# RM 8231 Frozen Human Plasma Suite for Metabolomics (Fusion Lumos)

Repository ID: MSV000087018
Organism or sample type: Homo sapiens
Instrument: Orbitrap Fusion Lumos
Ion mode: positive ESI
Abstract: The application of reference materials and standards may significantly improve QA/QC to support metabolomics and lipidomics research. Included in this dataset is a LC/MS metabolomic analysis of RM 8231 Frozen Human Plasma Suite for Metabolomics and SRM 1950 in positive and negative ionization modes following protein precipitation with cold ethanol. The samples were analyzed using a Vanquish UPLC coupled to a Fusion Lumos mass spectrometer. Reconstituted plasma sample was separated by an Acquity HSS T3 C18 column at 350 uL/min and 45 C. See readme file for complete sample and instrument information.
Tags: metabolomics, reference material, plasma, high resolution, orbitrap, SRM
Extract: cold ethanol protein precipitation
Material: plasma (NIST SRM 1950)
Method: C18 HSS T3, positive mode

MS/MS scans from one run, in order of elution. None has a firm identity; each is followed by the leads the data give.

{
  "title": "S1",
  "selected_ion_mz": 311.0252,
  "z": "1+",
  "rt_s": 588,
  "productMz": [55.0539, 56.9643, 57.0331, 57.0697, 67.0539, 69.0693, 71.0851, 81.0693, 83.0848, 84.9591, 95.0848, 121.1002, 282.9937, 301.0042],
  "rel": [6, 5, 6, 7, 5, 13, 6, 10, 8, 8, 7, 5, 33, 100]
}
Losses from the precursor: C2H4 to 282.9937. Small ions: 95.0848 C7H11+, 83.0848 C6H11+, 81.0693 C6H9+, 71.0851 C5H11+, 69.0693 C5H9+, 67.0539 C5H7+, 57.0697 C4H9+, 57.0331 C3H5O+, 55.0539 C4H7+. No confident formula. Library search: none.

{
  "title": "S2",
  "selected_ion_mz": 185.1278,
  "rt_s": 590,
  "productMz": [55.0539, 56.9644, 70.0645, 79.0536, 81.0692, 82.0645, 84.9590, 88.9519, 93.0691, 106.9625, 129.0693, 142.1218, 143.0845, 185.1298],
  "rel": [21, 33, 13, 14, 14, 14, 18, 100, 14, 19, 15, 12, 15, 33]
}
Composition C9H17N2O2+; not identified further. This ion alone may not settle the call. Some main peaks are unassigned, so the spectrum may be mixed.

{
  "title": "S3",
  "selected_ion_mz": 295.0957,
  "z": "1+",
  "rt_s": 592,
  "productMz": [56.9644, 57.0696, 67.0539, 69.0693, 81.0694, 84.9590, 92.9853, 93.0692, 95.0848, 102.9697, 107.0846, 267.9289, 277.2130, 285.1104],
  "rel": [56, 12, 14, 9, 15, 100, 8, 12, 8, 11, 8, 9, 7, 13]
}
Ion formula probably C18H15O4+. The call may need more than this one scan. Some main peaks are unassigned, so the spectrum may be mixed.

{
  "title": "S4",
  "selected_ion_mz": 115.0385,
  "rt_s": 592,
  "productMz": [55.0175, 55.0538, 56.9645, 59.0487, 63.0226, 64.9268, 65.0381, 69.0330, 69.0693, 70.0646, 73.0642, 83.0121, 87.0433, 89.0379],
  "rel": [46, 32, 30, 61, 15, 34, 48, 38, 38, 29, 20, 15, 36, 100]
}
Losses from the precursor: CO to 87.0433, CH4O to 83.0121, CH2O2 to 69.0330, C2H4O2 to 55.0175. Small ions: 87.0433 C4H7O2+, 83.0121 C4H3O2+, 69.0330 C4H5O+, 65.0381 C5H5+, 63.0226 C5H3+, 59.0487 C3H7O+, 55.0538 C4H7+, 55.0175 C3H3O+. No confident formula. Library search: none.

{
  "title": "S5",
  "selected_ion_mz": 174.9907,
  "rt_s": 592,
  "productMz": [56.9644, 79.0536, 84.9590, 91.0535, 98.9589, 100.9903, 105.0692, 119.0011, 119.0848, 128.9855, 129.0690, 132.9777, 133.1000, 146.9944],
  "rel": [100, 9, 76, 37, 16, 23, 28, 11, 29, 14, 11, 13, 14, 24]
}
Losses from the precursor: CO to 146.9944, CH2O2 to 128.9855, C2H2O3 to 100.9903. No confident formula. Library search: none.

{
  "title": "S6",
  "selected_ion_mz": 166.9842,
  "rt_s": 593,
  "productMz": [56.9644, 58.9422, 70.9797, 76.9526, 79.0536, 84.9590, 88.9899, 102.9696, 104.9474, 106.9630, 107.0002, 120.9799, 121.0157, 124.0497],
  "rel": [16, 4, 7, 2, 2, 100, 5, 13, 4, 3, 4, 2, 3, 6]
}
Reads as inorganic or metal-containing ion.

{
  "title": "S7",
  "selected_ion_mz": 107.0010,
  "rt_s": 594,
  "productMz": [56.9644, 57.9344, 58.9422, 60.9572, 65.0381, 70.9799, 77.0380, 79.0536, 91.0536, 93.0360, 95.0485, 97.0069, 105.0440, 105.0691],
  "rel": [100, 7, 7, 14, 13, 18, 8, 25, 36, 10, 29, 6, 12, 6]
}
Losses from the precursor: 2 H2O to 70.9799. No confident formula. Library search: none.

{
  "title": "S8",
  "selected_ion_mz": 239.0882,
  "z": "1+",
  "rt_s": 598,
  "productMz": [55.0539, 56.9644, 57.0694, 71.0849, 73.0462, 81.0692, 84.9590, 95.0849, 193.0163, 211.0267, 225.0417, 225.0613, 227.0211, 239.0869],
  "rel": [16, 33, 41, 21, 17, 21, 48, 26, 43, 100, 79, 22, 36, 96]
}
Small ions: 95.0849 C7H11+, 81.0692 C6H9+, 71.0849 C5H11+, 57.0694 C4H9+, 55.0539 C4H7+. No confident formula. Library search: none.

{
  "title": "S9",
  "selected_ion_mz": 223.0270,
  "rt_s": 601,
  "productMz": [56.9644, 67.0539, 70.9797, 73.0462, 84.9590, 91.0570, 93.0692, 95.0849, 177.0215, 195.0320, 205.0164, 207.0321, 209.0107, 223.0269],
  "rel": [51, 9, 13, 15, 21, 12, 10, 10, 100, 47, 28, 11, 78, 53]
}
Likely calcium adduct ion: CaC9H11O4+.

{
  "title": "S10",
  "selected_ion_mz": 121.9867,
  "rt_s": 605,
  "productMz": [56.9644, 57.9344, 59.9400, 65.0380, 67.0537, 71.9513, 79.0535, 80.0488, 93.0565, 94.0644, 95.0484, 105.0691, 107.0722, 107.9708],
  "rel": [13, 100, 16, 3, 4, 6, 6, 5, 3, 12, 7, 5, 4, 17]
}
No confident formula. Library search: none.

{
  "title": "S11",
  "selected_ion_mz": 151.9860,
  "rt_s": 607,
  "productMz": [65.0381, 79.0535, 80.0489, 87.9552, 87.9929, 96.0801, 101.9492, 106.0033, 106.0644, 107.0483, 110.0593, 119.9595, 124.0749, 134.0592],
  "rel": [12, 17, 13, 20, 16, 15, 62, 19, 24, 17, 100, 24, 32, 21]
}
Losses from the precursor: CH4O to 119.9595. No confident formula. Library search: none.

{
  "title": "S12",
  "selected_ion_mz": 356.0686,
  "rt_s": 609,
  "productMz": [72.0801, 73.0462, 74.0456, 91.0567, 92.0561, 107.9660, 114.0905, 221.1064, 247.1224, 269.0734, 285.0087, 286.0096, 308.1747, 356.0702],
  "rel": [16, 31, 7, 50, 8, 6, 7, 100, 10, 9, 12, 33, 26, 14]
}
Small ions: 114.0905 C6H12NO+, 72.0801 C4H10N+. No confident formula. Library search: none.

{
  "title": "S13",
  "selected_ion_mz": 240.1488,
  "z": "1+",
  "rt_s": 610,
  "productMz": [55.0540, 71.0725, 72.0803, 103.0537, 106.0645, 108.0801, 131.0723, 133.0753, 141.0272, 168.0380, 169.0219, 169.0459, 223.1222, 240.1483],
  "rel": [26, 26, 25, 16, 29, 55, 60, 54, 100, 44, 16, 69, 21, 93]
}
Composition C15H18N3+; not identified further.
Fragment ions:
- 240.1483 = precursor
- 223.1222 = C15H15N2+ (NH3 lost)
- 133.0753 = C8H9N2+ (C7H9N lost)
- 131.0723 = C9H9N+•
- 108.0801 = C7H10N+ (C8H8N2 lost)
- 106.0645 = C7H8N+ (C8H10N2 lost)
- 103.0537 = C8H7+ (C7H11N3 lost)
- 72.0803 = C4H10N+ (C11H8N2 lost)
- 55.0540 = C4H7+ (C11H11N3 lost)

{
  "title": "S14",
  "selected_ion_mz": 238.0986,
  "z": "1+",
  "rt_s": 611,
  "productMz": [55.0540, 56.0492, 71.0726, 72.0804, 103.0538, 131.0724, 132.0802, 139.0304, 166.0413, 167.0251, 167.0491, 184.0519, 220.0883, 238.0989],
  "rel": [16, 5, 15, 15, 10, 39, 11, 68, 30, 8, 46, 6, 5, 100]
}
Tentatively Radafaxine, CC1NC(C)(C)COC1(O)c1cccc(Cl)c1 (C13H18ClNO2, [M+H-H2O]+). Class: Oxazinanes.
Possible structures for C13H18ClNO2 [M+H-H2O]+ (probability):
- Radafaxine, CC1NC(C)(C)COC1(O)c1cccc(Cl)c1 (0.67)
- hydroxybupropion, CC(NC(C)(C)CO)C(=O)c1cccc(Cl)c1 (0.23)
- other (0.10)
Fragment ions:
- 238.0989 = precursor
- 184.0519 = C9H11ClNO+ (C4H6 lost)
- 167.0491 = C9H10ClN+•
- 167.0251 = C9H8ClO+ (C4H9N lost)
- 166.0413 = C9H9ClN+ (C4H8O lost)
- 139.0304 = C8H8Cl+ (C5H9NO lost)
- 132.0802 = C9H10N+ (C4H7ClO lost)
- 131.0724 = C9H9N+•
- 103.0538 = C8H7+ (C5H10ClNO lost)
- 72.0804 = C4H10N+ (C9H7ClO lost)
- 56.0492 = C3H6N+ (C10H11ClO lost)
- 55.0540 = C4H7+ (C9H10ClNO lost)

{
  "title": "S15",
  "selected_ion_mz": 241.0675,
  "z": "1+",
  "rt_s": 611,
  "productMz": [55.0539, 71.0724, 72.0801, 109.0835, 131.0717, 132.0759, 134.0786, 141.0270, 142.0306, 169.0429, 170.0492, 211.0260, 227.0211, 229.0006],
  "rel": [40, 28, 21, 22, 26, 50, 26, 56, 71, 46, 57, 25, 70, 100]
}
Small ions: 55.0539 C4H7+. No confident formula. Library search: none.

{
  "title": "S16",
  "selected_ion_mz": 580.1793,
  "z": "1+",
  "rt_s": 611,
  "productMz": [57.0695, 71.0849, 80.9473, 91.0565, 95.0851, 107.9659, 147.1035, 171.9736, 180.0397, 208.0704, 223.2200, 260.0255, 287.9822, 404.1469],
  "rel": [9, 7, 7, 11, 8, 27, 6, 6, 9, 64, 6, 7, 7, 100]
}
Losses from the precursor: C6H8O6 to 404.1469. Small ions: 95.0851 C7H11+, 71.0849 C5H11+, 57.0695 C4H9+. No confident formula. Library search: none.

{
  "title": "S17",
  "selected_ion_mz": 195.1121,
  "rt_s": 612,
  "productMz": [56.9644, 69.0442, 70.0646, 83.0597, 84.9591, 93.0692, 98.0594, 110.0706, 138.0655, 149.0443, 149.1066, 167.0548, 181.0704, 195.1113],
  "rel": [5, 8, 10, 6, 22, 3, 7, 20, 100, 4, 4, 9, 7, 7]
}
Ion formula probably C10H15N2O2+. This ion alone may not settle the call. Some main peaks are unassigned, so the spectrum may be mixed.

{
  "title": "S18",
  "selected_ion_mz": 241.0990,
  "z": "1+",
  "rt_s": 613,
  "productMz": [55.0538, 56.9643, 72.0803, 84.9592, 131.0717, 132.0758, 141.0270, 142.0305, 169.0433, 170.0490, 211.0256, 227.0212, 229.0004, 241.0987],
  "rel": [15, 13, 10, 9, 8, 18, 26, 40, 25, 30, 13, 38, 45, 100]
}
Small ions: 72.0803 C4H10N+, 55.0538 C4H7+. No confident formula. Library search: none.

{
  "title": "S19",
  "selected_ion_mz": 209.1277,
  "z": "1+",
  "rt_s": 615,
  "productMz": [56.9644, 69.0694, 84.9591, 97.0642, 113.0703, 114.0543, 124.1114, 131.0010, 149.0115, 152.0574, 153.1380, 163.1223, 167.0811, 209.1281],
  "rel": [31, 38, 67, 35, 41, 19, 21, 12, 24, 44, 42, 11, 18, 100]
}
Ion formula probably C11H17N2O2+.
Fragment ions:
- 209.1281 = precursor
- 167.0811 = C8H11N2O2+ (C3H6 lost)
- 163.1223 = C10H15N2+ (CH2O2 lost)
- 153.1380 = C9H17N2+ (C2O2 lost)
- 152.0574 = C7H8N2O2+•
- 124.1114 = C8H14N+ (C3H3NO2 lost)
- 114.0543 = C5H8NO2+ (C6H9N lost)
- 113.0703 = C5H9N2O+ (C6H8O lost)
- 97.0642 = C6H9O+ (C5H8N2O lost)
- 69.0694 = C5H9+ (C6H8N2O2 lost)

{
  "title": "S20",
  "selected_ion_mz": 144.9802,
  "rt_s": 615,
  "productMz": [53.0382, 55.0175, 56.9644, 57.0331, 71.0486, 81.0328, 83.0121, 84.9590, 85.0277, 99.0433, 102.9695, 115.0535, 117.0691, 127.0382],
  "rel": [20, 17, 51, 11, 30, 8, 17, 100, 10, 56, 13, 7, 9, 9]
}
Losses from the precursor: C2H2O to 102.9695, C2H4O2 to 84.9590. Small ions: 83.0121 C4H3O2+. No confident formula. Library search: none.

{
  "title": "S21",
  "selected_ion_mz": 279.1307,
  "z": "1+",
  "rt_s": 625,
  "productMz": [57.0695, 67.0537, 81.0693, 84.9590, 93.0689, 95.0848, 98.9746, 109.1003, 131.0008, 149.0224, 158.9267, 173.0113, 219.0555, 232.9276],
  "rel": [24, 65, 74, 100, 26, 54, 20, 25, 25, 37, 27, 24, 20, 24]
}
Ion formula probably C12H20N2NaO4+. This ion alone may not settle the call.
Fragment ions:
- 149.0224 = C8H5O3+ (C4H15N2NaO lost)
- 109.1003 = C8H13+ (C4H7N2NaO4 lost)
- 95.0848 = C7H11+ (C5H9N2NaO4 lost)
- 93.0689 = C7H9+ (C5H11N2NaO4 lost)
- 81.0693 = C6H9+ (C6H11N2NaO4 lost)
- 67.0537 = C5H7+
- 57.0695 = C4H9+

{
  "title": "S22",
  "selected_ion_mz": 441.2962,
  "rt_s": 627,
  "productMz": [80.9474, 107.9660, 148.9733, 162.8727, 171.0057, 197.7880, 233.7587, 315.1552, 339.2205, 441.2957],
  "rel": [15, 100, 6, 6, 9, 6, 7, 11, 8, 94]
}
Ion formula probably C26H42NaO4+. Some main peaks are unassigned, so the spectrum may be mixed.

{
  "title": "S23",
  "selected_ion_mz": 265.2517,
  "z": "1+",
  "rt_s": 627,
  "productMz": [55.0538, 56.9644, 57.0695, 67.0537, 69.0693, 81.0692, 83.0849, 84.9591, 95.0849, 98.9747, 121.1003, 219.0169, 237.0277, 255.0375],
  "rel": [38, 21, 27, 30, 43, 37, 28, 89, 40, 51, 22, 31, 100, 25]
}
Composition C18H33O+; not identified further. Some main peaks are unassigned, so the spectrum may be mixed.

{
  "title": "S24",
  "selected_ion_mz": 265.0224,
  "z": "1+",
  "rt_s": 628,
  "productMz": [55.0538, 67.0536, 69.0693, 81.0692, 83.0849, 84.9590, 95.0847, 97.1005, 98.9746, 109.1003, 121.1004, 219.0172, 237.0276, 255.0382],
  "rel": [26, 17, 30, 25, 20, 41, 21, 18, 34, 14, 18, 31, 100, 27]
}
Losses from the precursor: CO to 237.0276, CH2O2 to 219.0172, C6H12O6 to 84.9590. Small ions: 55.0538 C4H7+. No confident formula. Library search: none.

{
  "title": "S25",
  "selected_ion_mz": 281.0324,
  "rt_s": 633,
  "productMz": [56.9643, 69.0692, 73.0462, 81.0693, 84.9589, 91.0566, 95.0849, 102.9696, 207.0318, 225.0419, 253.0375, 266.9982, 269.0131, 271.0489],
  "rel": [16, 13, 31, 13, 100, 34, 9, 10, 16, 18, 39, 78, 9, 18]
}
Likely calcium adduct ion: CaC11H13O6+.

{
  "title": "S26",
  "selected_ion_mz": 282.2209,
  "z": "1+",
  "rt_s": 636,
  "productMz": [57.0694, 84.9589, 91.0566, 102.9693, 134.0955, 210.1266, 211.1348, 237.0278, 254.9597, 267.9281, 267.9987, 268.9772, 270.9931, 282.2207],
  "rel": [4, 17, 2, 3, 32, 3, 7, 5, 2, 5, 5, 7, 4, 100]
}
Composition C20H28N+; not identified further.

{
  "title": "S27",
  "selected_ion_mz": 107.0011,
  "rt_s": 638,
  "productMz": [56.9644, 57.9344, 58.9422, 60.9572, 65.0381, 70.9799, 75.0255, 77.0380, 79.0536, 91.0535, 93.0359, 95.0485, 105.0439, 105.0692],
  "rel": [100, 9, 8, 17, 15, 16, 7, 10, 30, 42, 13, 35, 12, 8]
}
Losses from the precursor: 2 H2O to 70.9799. No confident formula. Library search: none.

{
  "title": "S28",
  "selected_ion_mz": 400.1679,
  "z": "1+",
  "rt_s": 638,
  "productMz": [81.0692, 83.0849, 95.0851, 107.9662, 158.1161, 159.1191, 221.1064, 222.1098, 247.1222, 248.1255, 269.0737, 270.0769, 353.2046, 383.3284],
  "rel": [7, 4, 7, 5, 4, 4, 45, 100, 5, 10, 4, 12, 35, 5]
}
Ion formula probably C21H26N3O3S+. Some main peaks are unassigned, so the spectrum may be mixed.

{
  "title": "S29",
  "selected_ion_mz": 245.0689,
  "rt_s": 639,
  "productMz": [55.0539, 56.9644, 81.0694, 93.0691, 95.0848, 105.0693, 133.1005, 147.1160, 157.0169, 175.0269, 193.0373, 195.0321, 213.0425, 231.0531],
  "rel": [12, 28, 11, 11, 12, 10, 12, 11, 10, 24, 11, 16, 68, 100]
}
Losses from the precursor: CH4O to 213.0425. Small ions: 105.0693 C8H9+, 95.0848 C7H11+, 93.0691 C7H9+, 81.0694 C6H9+, 55.0539 C4H7+. No confident formula. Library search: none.
